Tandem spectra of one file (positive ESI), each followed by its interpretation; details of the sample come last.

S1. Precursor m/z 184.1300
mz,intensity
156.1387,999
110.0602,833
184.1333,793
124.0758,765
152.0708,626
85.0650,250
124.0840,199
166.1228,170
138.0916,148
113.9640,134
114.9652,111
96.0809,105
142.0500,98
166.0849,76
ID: Fragments with one fitting formula: 124.0758 C7H10NO+. Eluted at 251 s.

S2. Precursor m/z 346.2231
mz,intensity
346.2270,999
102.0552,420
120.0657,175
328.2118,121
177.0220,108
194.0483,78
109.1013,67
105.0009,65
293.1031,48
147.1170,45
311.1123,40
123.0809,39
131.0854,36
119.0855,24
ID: Neutral losses: H2O to 328.2118. Ranked ion formulas (unconfirmed): C17H32NO6+, score 0.84. The first would be C17H31NO6 as [M+H]+. If C17H32NO6+: fragments: 328.2118 C17H30NO5+, 147.1170 C11H15+, 131.0854 C10H11+, 123.0809 C8H11O+, 120.0657 C4H10NO3+, 119.0855 C9H11+, 109.1013 C8H13+, 102.0552 C4H8NO2+. Eluted at 257 s.

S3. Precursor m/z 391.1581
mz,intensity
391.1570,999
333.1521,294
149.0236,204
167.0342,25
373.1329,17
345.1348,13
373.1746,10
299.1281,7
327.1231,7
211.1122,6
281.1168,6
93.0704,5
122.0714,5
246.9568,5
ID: Ion C15H28NaO10+, likely [M+Na]+ of C15H28O10; structure open. A better scan would help confirm this. Confidence 0.70. Eluted at 252 s.
Ranked candidates for C15H28O10 [M+Na]+: COC(=O)COCCOCCOCCOCCOCCOCC(=O)O 0.28; other 0.72
Assigned peaks: 149.0236 = C8H5O3+; 167.0342 = C8H7O4+; 333.1521 = C13H26NaO8+ (C2H2O2 lost); 391.1570 = C15H28NaO10+ (precursor)

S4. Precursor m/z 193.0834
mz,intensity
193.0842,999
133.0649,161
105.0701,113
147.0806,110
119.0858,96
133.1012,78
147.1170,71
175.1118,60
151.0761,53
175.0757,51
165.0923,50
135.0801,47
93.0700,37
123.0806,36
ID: Ion C9H14NaO3+, likely [M+Na]+ of C9H14O3; structure open. Confidence 0.77. Eluted at 252 s.
Assigned peaks: 93.0700 = C7H9+ (C2H5NaO3 lost); 105.0701 = C8H9+ (CH5NaO3 lost); 119.0858 = C9H11+ (H3NaO3 lost); 123.0806 = C8H11O+ (CH3NaO2 lost); 133.0649 = C9H9O+ (H5NaO2 lost); 135.0801 = C9H11O+ (H3NaO2 lost); 151.0761 = C9H11O2+ (H3NaO lost); 193.0842 = C9H14NaO3+ (precursor)

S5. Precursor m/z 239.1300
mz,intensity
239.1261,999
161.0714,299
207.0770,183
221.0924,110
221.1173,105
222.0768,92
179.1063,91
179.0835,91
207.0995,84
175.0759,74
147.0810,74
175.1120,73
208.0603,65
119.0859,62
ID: Fragments with one fitting formula: 119.0859 C9H11+. Eluted at 254 s.

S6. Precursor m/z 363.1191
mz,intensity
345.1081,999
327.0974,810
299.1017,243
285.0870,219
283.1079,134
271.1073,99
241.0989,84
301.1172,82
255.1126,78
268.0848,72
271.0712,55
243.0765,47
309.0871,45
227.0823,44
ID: Ion C17H19N2O7+, likely [M+H]+ of C17H18N2O7; structure open. Confidence 0.83. Eluted at 257 s.
Assigned peaks: 227.0823 = C13H11N2O2+ (C4H8O5 lost); 243.0765 = C13H11N2O3+ (C4H8O4 lost); 255.1126 = C15H15N2O2+ (C2H4O5 lost); 271.0712 = C14H11N2O4+ (C3H8O3 lost); 271.1073 = C15H15N2O3+ (C2H4O4 lost); 283.1079 = C16H15N2O3+ (CH4O4 lost); 285.0870 = C15H13N2O4+ (C2H6O3 lost); 309.0871 = C17H13N2O4+ (3 H2O lost); 327.0974 = C17H15N2O5+ (2 H2O lost); 345.1081 = C17H17N2O6+ (H2O lost)

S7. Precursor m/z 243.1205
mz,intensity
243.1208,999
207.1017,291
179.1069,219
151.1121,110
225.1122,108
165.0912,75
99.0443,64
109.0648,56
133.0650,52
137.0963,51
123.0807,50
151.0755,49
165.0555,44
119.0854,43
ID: Fragments with one fitting formula: 119.0854 C9H11+. Eluted at 251 s.

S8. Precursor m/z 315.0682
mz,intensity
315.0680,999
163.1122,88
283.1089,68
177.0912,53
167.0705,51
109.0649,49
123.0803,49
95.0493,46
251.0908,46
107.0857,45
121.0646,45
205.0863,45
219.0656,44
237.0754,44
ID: Fragments with one fitting formula: 121.0646 C8H9O+, 109.0649 C7H9O+, 107.0857 C8H11+, 95.0493 C6H7O+. Eluted at 259 s.

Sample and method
Sample origin: Pseudo-nitzschia multiseries
Mass spectrometer: Q-Exactive
Extract: filtered (DOM)
Material: culture dissolved organic matter
Title: Pseudonitzschia Metabolomes
